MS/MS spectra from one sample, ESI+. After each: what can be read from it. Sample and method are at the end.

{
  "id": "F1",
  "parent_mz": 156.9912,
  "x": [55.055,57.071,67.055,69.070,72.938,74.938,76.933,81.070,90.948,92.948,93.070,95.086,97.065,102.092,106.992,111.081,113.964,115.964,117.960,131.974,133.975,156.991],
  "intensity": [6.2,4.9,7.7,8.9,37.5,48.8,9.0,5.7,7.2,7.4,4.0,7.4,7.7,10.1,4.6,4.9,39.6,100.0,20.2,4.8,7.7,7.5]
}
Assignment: Reads as inorganic or metal-containing ion. A better scan would help confirm this. RT 2.7 min.

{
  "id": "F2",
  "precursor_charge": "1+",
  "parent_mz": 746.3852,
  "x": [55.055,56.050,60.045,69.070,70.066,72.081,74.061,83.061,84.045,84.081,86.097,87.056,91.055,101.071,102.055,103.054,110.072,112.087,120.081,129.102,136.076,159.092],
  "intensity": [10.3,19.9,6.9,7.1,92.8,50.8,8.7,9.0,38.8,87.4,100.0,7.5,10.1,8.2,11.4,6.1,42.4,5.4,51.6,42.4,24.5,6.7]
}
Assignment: Tentative formulas, best first: C38H56N3O12+ 0.11. Fragments with one fitting formula: 159.092 C10H11N2+, 136.076 C8H10NO+, 129.102 C6H13N2O+, 120.081 C8H10N+, 112.087 C5H10N3+, 110.072 C5H8N3+, 103.054 C8H7+, 102.055 C4H8NO2+, 101.071 C4H9N2O+, 91.055 C7H7+, 87.056 C3H7N2O+, 86.097 C5H12N+, 84.081 C5H10N+, 84.045 C4H6NO+, 83.061 C4H7N2+, 74.061 C3H8NO+, 72.081 C4H10N+, 70.066 C4H8N+, 69.070 C5H9+, 60.045 C2H6NO+, 56.050 C3H6N+. Commonly read as 136.076 (tyrosine immonium), 120.081 (phenylalanine immonium), 110.072 (histidine immonium), though other structures fit. RT 2.7 min.

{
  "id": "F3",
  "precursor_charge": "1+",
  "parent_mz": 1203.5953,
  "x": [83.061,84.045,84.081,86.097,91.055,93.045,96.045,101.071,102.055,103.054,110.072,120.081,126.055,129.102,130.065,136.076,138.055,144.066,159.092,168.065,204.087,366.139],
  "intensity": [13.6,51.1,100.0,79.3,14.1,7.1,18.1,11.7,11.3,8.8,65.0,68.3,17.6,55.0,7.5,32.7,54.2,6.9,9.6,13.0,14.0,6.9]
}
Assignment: Fragments with one fitting formula: 168.065 C8H10NO3+, 159.092 C10H11N2+, 144.066 C6H10NO3+, 138.055 C7H8NO2+, 136.076 C8H10NO+, 130.065 C9H8N+, 129.102 C6H13N2O+, 126.055 C6H8NO2+, 120.081 C8H10N+, 110.072 C5H8N3+, 103.054 C8H7+, 102.055 C4H8NO2+, 101.071 C4H9N2O+, 96.045 C5H6NO+, 93.045 C5H5N2+, 91.055 C7H7+, 86.097 C5H12N+, 84.081 C5H10N+, 84.045 C4H6NO+, 83.061 C4H7N2+. Commonly read as 136.076 (tyrosine immonium), 120.081 (phenylalanine immonium), 110.072 (histidine immonium), though other structures fit. RT 2.7 min.

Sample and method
Instrument: Q Exactive
Study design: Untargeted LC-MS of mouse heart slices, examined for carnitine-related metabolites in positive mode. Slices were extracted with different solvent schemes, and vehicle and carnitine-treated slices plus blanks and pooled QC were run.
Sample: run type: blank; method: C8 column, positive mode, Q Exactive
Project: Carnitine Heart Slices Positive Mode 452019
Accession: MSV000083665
